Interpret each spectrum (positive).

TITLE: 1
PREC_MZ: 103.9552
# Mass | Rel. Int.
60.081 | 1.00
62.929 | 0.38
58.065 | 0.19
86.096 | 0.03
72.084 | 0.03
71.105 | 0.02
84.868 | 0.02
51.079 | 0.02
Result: Unknown. It comes off at 250 s.

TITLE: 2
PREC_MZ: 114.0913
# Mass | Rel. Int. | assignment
114.091 | 1.00 | C6H12NO+ (precursor)
86.071 | 0.18 | 
68.050 | 0.14 | C4H6N+ (C2H6O lost)
105.954 | 0.13 | 
64.927 | 0.12 | 
72.081 | 0.08 | C4H10N+ (C2H2O lost)
69.070 | 0.08 | C5H9+ (CH3NO lost)
79.054 | 0.08 | C6H7+ (H2O + NH3 lost)
96.081 | 0.07 | C6H10N+ (H2O lost)
58.065 | 0.06 | C3H8N+ (C3H4O lost)
Result: C6H12NO+; most likely C6H11NO as [M+H]+. No structure assigned. Estimated probability 0.73. It comes off at 240 s.
Ranked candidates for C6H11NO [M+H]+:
  Caprolactam, OC1=NCCCCC1 0.17
  3-iminohexan-2-one, CCCC(=N)C(C)=O 0.06
  2-hydroxyhexanenitrile, CCCCC(O)C#N 0.04
  not listed 0.73

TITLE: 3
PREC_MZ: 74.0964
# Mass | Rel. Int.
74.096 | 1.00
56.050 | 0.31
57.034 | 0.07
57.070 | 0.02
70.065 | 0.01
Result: Ion formula probably C4H12N+. It comes off at 233 s.

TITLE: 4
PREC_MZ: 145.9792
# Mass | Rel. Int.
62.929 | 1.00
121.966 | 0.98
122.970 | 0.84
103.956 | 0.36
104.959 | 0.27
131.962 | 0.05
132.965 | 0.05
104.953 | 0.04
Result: Reads as inorganic or metal-containing ion. Estimated probability 0.80. It comes off at 243 s.

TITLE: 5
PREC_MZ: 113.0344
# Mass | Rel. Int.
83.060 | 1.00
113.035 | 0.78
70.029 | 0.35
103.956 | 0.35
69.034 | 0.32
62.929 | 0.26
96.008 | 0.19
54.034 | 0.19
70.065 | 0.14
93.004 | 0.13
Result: Composition C4H5N2O2+; not identified further. It comes off at 237 s.

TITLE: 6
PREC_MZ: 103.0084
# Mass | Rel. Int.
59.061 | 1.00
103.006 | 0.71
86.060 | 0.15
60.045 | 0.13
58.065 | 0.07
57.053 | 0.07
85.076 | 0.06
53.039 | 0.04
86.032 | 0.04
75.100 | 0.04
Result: No confident match or formula. It comes off at 234 s.

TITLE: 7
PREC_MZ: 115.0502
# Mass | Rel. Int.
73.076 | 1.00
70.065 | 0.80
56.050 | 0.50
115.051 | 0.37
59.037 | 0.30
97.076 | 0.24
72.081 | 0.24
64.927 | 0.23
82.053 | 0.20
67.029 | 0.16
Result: Ion formula probably C4H7N2O2+. It comes off at 271 s.

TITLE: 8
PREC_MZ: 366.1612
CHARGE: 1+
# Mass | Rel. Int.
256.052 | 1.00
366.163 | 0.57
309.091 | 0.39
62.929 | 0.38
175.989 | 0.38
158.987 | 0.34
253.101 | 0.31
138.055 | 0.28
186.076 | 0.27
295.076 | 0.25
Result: Small ions: 138.055 C7H8NO2+. It comes off at 200 s.

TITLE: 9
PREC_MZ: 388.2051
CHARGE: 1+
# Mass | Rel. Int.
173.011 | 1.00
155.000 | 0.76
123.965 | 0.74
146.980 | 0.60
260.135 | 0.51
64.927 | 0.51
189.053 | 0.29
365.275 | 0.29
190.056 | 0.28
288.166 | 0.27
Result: Unassigned. It comes off at 206 s.

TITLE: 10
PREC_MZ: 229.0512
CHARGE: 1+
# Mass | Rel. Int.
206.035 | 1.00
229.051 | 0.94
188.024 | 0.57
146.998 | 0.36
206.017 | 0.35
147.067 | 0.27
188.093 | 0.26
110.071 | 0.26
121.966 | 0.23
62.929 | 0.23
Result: Small ions: 110.071 C5H8N3+. Possible markers: 110.071 (histidine immonium). It comes off at 267 s.

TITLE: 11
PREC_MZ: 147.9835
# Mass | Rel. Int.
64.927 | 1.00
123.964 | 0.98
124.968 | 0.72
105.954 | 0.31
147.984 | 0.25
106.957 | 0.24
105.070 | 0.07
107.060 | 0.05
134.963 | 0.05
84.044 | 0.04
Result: Reads as inorganic or metal-containing ion. Estimated probability 0.80. It comes off at 243 s.

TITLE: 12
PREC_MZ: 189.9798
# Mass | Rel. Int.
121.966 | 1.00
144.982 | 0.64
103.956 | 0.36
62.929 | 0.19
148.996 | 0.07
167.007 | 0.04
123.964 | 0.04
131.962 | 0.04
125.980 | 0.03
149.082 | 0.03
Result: Reads as inorganic or metal-containing ion. Estimated probability 0.80. It comes off at 237 s.

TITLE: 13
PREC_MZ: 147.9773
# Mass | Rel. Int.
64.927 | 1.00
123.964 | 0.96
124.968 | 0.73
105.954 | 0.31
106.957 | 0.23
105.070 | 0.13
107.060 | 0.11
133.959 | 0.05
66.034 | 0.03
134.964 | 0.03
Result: Reads as inorganic or metal-containing ion. Estimated probability 0.80. It comes off at 275 s.

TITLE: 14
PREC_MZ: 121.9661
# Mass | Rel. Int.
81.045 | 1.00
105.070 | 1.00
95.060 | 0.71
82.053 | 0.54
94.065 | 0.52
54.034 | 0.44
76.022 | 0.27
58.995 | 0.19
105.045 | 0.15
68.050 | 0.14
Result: Unassigned. It comes off at 229 s.

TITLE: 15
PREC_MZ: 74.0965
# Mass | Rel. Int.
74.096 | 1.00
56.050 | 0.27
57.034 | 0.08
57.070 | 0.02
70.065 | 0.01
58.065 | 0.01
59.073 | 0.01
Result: Ion formula probably C4H12N+. It comes off at 211 s.

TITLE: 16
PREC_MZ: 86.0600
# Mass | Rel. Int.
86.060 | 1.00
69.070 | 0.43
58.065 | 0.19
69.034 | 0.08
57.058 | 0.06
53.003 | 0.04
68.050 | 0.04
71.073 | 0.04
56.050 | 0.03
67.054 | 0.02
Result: C4H8NO+; most likely C4H7NO as [M+H]+. No structure assigned. It comes off at 237 s.

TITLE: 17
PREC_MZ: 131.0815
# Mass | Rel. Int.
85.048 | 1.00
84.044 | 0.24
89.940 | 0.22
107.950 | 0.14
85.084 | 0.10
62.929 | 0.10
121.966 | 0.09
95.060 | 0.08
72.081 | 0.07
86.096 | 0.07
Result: Ion formula probably C5H11N2O2+. Much of the strong signal is not assigned to this ion. It comes off at 241 s.

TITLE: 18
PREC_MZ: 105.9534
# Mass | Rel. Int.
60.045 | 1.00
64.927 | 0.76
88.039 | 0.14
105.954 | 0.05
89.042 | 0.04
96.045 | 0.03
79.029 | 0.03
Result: Unassigned. It comes off at 262 s.

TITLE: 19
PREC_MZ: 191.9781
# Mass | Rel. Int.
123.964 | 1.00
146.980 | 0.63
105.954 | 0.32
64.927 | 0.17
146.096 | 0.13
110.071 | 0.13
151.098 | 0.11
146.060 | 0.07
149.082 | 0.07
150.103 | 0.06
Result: Candidate ion formulas, none certain: C5H6NO3S2+ (34% of fragment height). It comes off at 272 s.

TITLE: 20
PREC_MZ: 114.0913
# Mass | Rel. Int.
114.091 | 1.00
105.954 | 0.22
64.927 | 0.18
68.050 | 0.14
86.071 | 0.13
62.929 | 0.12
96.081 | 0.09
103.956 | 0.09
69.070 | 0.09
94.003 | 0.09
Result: C6H12NO+; most likely C6H11NO as [M+H]+. No structure assigned. It comes off at 217 s.

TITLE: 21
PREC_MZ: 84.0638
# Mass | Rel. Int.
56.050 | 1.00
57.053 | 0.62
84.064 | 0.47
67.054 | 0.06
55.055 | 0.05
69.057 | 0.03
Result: Neutral losses: HCN to 57.053. It comes off at 240 s.

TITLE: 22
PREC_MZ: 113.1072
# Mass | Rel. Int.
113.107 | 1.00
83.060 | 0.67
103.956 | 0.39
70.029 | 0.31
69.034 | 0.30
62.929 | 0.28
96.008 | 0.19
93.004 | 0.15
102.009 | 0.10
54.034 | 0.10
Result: C6H13N2+; most likely C6H12N2 as [M+H]+. No structure assigned. It comes off at 228 s.

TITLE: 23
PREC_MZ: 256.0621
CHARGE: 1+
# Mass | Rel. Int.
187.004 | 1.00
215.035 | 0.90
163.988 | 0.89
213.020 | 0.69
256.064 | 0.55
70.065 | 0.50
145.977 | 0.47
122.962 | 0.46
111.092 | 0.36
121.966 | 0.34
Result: Probably not a sample metabolite as such: iron adduct ion, FeC8H16N4O2+. Estimated probability 0.88. It comes off at 269 s.

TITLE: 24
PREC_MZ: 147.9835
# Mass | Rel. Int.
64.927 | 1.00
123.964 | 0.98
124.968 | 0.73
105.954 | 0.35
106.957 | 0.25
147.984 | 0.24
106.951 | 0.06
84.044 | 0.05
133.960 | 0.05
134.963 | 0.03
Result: Reads as inorganic or metal-containing ion. Estimated probability 0.80. It comes off at 209 s.

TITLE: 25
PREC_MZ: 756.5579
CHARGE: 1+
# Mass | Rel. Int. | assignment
756.558 | 1.00 | C40H79NNaO10+ (precursor)
59.050 | 0.30 | C3H7O+
502.330 | 0.16 | 
57.034 | 0.12 | C3H5O+
86.096 | 0.04 | C5H12N+
87.044 | 0.04 | C4H7O2+
184.074 | 0.03 | 
133.086 | 0.03 | 
337.126 | 0.03 | 
242.788 | 0.03 | 
Result: Likely the lipid HexCer 34:0;O4 (C40H79NO10, [M+Na]+). Another ion of the same compound would help confirm this. Estimated probability 0.87. It comes off at 226 s.

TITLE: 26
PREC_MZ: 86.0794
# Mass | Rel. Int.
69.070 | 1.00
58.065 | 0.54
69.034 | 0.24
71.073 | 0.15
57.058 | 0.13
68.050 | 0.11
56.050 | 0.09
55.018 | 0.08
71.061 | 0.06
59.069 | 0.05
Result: Ion formula probably C4H9N2+. The selected precursor is its M+1 isotope peak. It comes off at 265 s.

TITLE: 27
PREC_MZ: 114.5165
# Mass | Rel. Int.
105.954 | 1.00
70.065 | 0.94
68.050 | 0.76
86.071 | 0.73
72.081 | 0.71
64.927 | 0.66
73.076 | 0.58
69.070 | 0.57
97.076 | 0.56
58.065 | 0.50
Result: Not annotated. It comes off at 257 s.

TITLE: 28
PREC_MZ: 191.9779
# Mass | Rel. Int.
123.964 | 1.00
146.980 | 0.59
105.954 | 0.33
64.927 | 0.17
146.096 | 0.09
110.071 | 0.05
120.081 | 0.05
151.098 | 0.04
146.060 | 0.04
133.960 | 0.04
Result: Candidate ion formulas, none certain: C5H6NO3S2+ (44% of fragment height). It comes off at 242 s.

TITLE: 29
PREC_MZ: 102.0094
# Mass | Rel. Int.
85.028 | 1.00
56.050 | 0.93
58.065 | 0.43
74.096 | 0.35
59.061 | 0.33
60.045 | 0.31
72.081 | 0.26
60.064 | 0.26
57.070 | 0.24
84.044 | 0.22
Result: No confident match or formula. It comes off at 268 s.

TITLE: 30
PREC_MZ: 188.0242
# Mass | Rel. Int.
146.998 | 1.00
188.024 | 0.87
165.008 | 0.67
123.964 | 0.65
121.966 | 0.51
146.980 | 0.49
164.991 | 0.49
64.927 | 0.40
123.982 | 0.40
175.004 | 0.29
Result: Probably not a sample metabolite as such: iron adduct ion, FeC5H12N2O2+. Estimated probability 0.81. It comes off at 216 s.

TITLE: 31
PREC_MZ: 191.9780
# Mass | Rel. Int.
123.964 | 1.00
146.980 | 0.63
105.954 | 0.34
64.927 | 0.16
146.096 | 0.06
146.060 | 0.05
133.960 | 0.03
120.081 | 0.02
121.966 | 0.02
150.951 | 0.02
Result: Candidate ion formulas, none certain: C5H6NO3S2+ (50% of fragment height). Top candidate: [M+H]+ of C5H5NO3S2. It comes off at 217 s.

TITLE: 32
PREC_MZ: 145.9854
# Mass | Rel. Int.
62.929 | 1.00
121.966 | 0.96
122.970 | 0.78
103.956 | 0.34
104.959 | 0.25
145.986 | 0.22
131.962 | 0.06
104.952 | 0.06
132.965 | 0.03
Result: Reads as inorganic or metal-containing ion. Estimated probability 0.80. It comes off at 251 s.

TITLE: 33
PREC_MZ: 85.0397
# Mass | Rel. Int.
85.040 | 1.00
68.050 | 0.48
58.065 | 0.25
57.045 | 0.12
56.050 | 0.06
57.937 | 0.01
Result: C3H5N2O+; most likely C3H4N2O as [M+H]+. No structure assigned. It comes off at 239 s.

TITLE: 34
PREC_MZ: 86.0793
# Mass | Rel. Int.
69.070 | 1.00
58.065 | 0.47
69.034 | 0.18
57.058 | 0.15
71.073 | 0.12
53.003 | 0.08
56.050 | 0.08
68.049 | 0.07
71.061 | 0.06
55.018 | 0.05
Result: Not annotated. It comes off at 242 s.

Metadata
Acquired on: Q Exactive
This injection: method: C8 reverse phase, positive mode, Q Exactive ddMS2; run type: pooled QC
Title: Mice GIMap Small-Intestine Positive
